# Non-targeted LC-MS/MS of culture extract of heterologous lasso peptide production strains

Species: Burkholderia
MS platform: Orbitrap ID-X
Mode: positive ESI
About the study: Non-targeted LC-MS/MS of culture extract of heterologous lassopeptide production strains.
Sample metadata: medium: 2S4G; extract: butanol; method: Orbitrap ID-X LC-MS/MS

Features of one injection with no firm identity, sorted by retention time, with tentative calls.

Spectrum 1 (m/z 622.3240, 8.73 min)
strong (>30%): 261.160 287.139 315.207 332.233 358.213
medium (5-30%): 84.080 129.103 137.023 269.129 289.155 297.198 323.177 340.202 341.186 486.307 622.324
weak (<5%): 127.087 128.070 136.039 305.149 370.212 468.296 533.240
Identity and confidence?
Low-mass fragments fit 129.103 C6H13N2O+, 84.080 C5H10N+. Often a marker: 84.080 (lysine or pipecolate immonium); isomers are possible. Ranked ion formulas (unconfirmed): C33H44N5O7+ 0.14.

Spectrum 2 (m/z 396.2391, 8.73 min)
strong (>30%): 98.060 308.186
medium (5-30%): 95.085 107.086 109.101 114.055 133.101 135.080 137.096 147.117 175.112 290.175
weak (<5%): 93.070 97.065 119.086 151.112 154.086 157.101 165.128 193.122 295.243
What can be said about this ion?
Ion formula probably C21H34NO6+. This ion alone may not settle the call. Confidence 0.51.
Assigned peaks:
- m/z 308.186 C17H26NO4+ (loss of C4H8O2)
- m/z 290.175 C17H24NO3+ (loss of C4H10O3)
- m/z 193.122 C12H17O2+
- m/z 175.112 C12H15O+
- m/z 147.117 C11H15+
- m/z 137.096 C9H13O+
- m/z 135.080 C9H11O+
- m/z 133.101 C10H13+
- m/z 114.055 C5H8NO2+
- m/z 109.101 C8H13+
- m/z 107.086 C8H11+
- m/z 98.060 C5H8NO+
- m/z 95.085 C7H11+

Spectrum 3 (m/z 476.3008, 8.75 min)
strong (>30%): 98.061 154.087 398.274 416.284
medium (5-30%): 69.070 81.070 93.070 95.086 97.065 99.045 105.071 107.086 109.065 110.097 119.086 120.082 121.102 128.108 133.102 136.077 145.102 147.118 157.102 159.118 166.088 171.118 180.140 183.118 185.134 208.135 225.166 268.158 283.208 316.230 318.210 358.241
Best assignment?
Ion formula probably C27H42NO6+. This scan alone may not settle the call. Confidence 0.85.
Assigned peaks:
- m/z 157.102 C12H13+
- m/z 154.087 C8H12NO2+
- m/z 147.118 C11H15+
- m/z 145.102 C11H13+
- m/z 136.077 C8H10NO+
- m/z 133.102 C10H13+
- m/z 128.108 C7H14NO+
- m/z 121.102 C9H13+
- m/z 120.082 C8H10N+
- m/z 119.086 C9H11+
- m/z 110.097 C7H12N+
- m/z 109.065 C7H9O+
- m/z 107.086 C8H11+
- m/z 105.071 C8H9+
- m/z 99.045 C5H7O2+
- m/z 98.061 C5H8NO+
- m/z 97.065 C6H9O+
- m/z 95.086 C7H11+
- m/z 93.070 C7H9+
- m/z 81.070 C6H9+
- m/z 69.070 C5H9+

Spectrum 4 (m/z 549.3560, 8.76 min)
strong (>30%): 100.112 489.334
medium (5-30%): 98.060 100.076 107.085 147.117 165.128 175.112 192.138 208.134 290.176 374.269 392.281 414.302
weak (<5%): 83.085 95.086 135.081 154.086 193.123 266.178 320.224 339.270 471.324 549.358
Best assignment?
Neutral losses: C2H4O2 to 489.334. Low-mass fragments fit 165.128 C11H17O+, 147.117 C11H15+, 107.085 C8H11+, 100.112 C6H14N+, 100.076 C5H10NO+, 98.060 C5H8NO+.

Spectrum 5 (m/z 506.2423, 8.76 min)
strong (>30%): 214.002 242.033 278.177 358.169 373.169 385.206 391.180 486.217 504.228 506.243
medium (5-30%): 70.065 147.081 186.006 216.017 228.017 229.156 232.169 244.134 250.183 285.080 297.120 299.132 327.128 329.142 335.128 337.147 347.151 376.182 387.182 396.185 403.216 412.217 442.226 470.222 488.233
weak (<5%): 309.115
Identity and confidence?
Neutral losses: H2O to 488.233, 2 H2O to 470.222. Low-mass fragments fit 70.065 C4H8N+.

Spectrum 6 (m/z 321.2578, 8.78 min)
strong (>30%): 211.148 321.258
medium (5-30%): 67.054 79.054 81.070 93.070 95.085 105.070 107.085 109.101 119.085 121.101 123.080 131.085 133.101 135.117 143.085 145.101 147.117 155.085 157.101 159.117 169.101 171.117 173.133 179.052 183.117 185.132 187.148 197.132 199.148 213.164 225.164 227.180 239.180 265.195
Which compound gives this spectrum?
Ion formula probably C24H33+. Confidence 0.87.
Possible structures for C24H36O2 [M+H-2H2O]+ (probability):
- 0.30 CC12CCC(O)CC1=CC(O)C1C2CCC2(C)C(C3=CCCC3)CCC12
- 0.07 CC#CC(C)(O)C1CCC2C3CC=C4CC(O)CCC4(C)C3CCC21C
- 0.07 CC12CCC(C3=CCCC3)CC1=CC(O)C1C2CCC2(C)C(O)CCC12
- 0.04 C=CCC1(O)CC2C3CC=C4CC(O)CCC4(C)C3CCC2(C)C1=CC
- 0.52 something else
Assigned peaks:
- m/z 321.258 precursor
- m/z 265.195 C20H25+ (loss of C4H8)
- m/z 239.180 C18H23+ (loss of C6H10)
- m/z 227.180 C17H23+ (loss of C7H10)
- m/z 225.164 C17H21+ (loss of C7H12)
- m/z 213.164 C16H21+ (loss of C8H12)
- m/z 211.148 C16H19+ (loss of C8H14)
- m/z 199.148 C15H19+ (loss of C9H14)
- m/z 197.132 C15H17+ (loss of C9H16)
- m/z 187.148 C14H19+ (loss of C10H14)
- m/z 185.132 C14H17+ (loss of C10H16)
- m/z 183.117 C14H15+ (loss of C10H18)
- m/z 173.133 C13H17+ (loss of C11H16)
- m/z 171.117 C13H15+ (loss of C11H18)
- m/z 169.101 C13H13+ (loss of C11H20)
- m/z 159.117 C12H15+ (loss of C12H18)
- m/z 157.101 C12H13+ (loss of C12H20)
- m/z 155.085 C12H11+ (loss of C12H22)
- m/z 147.117 C11H15+ (loss of C13H18)
- m/z 145.101 C11H13+ (loss of C13H20)
- m/z 143.085 C11H11+ (loss of C13H22)
- m/z 135.117 C10H15+ (loss of C14H18)
- m/z 133.101 C10H13+ (loss of C14H20)
- m/z 131.085 C10H11+ (loss of C14H22)
- m/z 121.101 C9H13+
- m/z 119.085 C9H11+
- m/z 109.101 C8H13+
- m/z 107.085 C8H11+
- m/z 105.070 C8H9+
- m/z 95.085 C7H11+
- m/z 93.070 C7H9+
- m/z 81.070 C6H9+
- m/z 79.054 C6H7+
- m/z 67.054 C5H7+

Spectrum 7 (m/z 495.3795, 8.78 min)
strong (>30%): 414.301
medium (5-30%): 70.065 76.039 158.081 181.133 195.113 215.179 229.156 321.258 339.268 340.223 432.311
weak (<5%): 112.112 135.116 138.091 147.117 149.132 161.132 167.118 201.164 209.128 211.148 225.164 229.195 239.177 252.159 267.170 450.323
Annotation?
Likely formula C28H47NO5 ([M+NH4]+, ion C28H51N2O5+). Likely class: Steroids and steroid derivatives. Confidence 0.70.
Possible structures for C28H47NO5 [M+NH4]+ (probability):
- 0.06 CCOC(=O)CNC(=O)CCC(C)C1CCC2C3CCC4CC(O)CCC4(C)C3CC(O)C12C
- 0.06 CCOC(=O)CNC(=O)CCC(C)C1CCC2C3C(O)CC4CC(O)CCC4(C)C3CCC12C
- 0.03 CCOC1CCC2(C)C(C1)CC(O)C1C2CCC2(C)C(C(C)CCC(=O)NCC(=O)O)CCC12 (in silico)
- 0.85 something else
Assigned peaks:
- m/z 432.311 C26H42NO4+ (loss of C2H9NO)
- m/z 414.301 C26H40NO3+ (loss of C2H11NO2)
- m/z 340.223 C19H32O5+•
- m/z 215.179 C16H23+
- m/z 211.148 C16H19+
- m/z 195.113 C10H15N2O2+
- m/z 181.133 C10H17N2O+
- m/z 167.118 C9H15N2O+
- m/z 161.132 C12H17+
- m/z 158.081 C7H12NO3+
- m/z 138.091 C8H12NO+
- m/z 135.116 C10H15+
- m/z 112.112 C7H14N+
- m/z 76.039 C2H6NO2+
- m/z 70.065 C4H8N+

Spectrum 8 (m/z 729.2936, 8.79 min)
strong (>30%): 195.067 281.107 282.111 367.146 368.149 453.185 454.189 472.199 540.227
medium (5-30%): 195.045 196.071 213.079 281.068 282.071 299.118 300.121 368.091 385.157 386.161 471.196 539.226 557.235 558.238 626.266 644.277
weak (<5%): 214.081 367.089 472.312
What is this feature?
Composition C32H50NaO17+; not identified further. This scan alone may not settle the call.

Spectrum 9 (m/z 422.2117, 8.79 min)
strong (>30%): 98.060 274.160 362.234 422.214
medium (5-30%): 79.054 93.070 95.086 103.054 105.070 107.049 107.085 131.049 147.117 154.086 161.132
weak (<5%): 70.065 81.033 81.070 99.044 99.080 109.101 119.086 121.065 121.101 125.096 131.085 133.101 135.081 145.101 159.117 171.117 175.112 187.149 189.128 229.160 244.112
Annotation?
Low-mass fragments fit 161.132 C12H17+, 159.117 C12H15+, 154.086 C8H12NO2+, 147.117 C11H15+, 133.101 C10H13+, 119.086 C9H11+, 107.085 C8H11+, 107.049 C7H7O+, 105.070 C8H9+, 103.054 C8H7+, 98.060 C5H8NO+, 95.086 C7H11+, 93.070 C7H9+, 81.070 C6H9+, 79.054 C6H7+. Ranked ion formulas (unconfirmed): C21H32N3O4S+ 0.32.

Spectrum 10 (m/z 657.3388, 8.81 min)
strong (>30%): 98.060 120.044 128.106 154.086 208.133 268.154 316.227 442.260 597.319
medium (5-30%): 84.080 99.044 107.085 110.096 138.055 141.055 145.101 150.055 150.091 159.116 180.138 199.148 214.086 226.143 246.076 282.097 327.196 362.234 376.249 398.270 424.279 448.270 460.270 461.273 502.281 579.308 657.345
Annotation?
Neutral losses: C2H4O2 to 597.319. Low-mass fragments fit 159.116 C12H15+, 154.086 C8H12NO2+, 150.091 C9H12NO+, 145.101 C11H13+, 141.055 C7H9O3+, 138.055 C7H8NO2+, 110.096 C7H12N+, 107.085 C8H11+, 84.080 C5H10N+. Ranked ion formulas (unconfirmed): C35H49N2O10+ 0.25.

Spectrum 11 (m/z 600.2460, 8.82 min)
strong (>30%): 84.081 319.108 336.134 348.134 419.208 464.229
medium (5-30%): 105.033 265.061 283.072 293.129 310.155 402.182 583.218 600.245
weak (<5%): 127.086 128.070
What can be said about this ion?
Ion formula probably C32H34N5O7+. Confidence 0.51.
Assigned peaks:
- m/z 600.245 precursor
- m/z 583.218 C32H31N4O7+ (loss of NH3)
- m/z 464.229 C25H30N5O4+ (loss of C7H4O3)
- m/z 419.208 C24H27N4O3+ (loss of C8H7NO4)
- m/z 402.182 C24H24N3O3+ (loss of C8H10N2O4)
- m/z 348.134 C20H18N3O3+
- m/z 336.134 C19H18N3O3+
- m/z 319.108 C19H15N2O3+
- m/z 310.155 C18H20N3O2+
- m/z 293.129 C18H17N2O2+
- m/z 283.072 C15H11N2O4+
- m/z 265.061 C15H9N2O3+
- m/z 128.070 C6H10NO2+
- m/z 105.033 C7H5O+
- m/z 84.081 C5H10N+

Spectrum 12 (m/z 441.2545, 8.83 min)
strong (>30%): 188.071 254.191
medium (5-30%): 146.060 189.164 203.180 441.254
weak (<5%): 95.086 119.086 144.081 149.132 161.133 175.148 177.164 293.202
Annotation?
Ranked ion formulas (unconfirmed): C29H33N2O2+ 0.63. Top candidate: [M+H]+ of C29H32N2O2. Under C29H33N2O2+: fragments: 293.202 C20H25N2+, 254.191 C18H24N+, 203.180 C15H23+, 189.164 C14H21+, 188.071 C11H10NO2+, 177.164 C13H21+, 175.148 C13H19+, 146.060 C9H8NO+, 119.086 C9H11+.

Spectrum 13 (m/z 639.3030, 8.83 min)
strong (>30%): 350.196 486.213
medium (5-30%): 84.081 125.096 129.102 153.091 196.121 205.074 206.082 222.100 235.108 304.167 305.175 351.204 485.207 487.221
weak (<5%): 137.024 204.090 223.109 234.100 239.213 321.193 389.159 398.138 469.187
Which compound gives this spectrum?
Low-mass fragments fit 129.102 C6H13N2O+, 125.096 C8H13O+, 84.081 C5H10N+. Often a marker: 84.081 (lysine or pipecolate immonium); isomers are possible.

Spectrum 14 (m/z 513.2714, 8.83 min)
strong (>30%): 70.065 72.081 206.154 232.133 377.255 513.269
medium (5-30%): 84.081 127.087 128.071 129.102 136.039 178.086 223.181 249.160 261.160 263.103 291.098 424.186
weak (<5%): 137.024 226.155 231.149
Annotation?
Likely formula C27H36N4O6 ([M+H]+, ion C27H37N4O6+). Confidence 0.76.
Assigned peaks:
- m/z 513.269 precursor
- m/z 424.186 C23H26N3O5+ (loss of C4H11NO)
- m/z 377.255 C20H33N4O3+ (loss of C7H4O3)
- m/z 291.098 C14H15N2O5+
- m/z 263.103 C13H15N2O4+
- m/z 261.160 C15H21N2O2+
- m/z 249.160 C14H21N2O2+
- m/z 232.133 C14H18NO2+
- m/z 226.155 C11H20N3O2+
- m/z 223.181 C13H23N2O+
- m/z 206.154 C13H20NO+
- m/z 178.086 C10H12NO2+
- m/z 137.024 C7H5O3+
- m/z 136.039 C7H6NO2+
- m/z 129.102 C6H13N2O+
- m/z 128.071 C6H10NO2+
- m/z 127.087 C6H11N2O+
- m/z 84.081 C5H10N+
- m/z 72.081 C4H10N+
- m/z 70.065 C4H8N+

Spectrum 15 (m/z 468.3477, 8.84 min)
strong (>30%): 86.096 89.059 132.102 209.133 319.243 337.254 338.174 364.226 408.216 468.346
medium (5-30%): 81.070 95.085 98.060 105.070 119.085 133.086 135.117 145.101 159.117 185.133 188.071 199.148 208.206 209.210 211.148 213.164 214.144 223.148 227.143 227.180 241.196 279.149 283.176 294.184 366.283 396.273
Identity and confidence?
Likely formula C30H49NO5 ([M+H-2H2O]+, ion C30H46NO3+). Confidence 0.81.
Assigned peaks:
- m/z 468.346 precursor
- m/z 337.254 C24H33O+ (loss of C6H13NO2)
- m/z 319.243 C24H31+ (loss of C6H15NO3)
- m/z 241.196 C18H25+
- m/z 227.180 C17H23+
- m/z 227.143 C16H19O+
- m/z 223.148 C17H19+
- m/z 214.144 C11H20NO3+
- m/z 213.164 C16H21+
- m/z 211.148 C16H19+
- m/z 209.133 C16H17+
- m/z 208.206 C14H26N+
- m/z 199.148 C15H19+
- m/z 188.071 C11H10NO2+
- m/z 185.133 C14H17+
- m/z 159.117 C12H15+
- m/z 145.101 C11H13+
- m/z 135.117 C10H15+
- m/z 132.102 C6H14NO2+
- m/z 119.085 C9H11+
- m/z 105.070 C8H9+
- m/z 98.060 C5H8NO+
- m/z 95.085 C7H11+
- m/z 86.096 C5H12N+
- m/z 81.070 C6H9+

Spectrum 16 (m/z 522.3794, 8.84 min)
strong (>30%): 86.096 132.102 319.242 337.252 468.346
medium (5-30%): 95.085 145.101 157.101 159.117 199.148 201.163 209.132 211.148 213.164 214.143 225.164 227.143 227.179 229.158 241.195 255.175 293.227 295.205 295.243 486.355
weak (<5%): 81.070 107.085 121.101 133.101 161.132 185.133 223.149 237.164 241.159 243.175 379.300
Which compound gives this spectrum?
Composition C30H52NO6+; not identified further. Likely class: Steroids and steroid derivatives. Confidence 1.00.
Assigned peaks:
- m/z 468.346 C30H46NO3+ (loss of 3 H2O)
- m/z 379.300 C27H39O+ (loss of C3H13NO5)
- m/z 255.175 C18H23O+
- m/z 243.175 C17H23O+
- m/z 241.195 C18H25+
- m/z 241.159 C17H21O+
- m/z 237.164 C18H21+
- m/z 229.158 C16H21O+
- m/z 227.179 C17H23+
- m/z 227.143 C16H19O+
- m/z 225.164 C17H21+
- m/z 223.149 C17H19+
- m/z 214.143 C11H20NO3+
- m/z 213.164 C16H21+
- m/z 211.148 C16H19+
- m/z 209.132 C16H17+
- m/z 201.163 C15H21+
- m/z 199.148 C15H19+
- m/z 185.133 C14H17+
- m/z 161.132 C12H17+
- m/z 159.117 C12H15+
- m/z 157.101 C12H13+
- m/z 145.101 C11H13+
- m/z 133.101 C10H13+
- m/z 132.102 C6H14NO2+
- m/z 121.101 C9H13+
- m/z 107.085 C8H11+
- m/z 95.085 C7H11+
- m/z 86.096 C5H12N+
- m/z 81.070 C6H9+
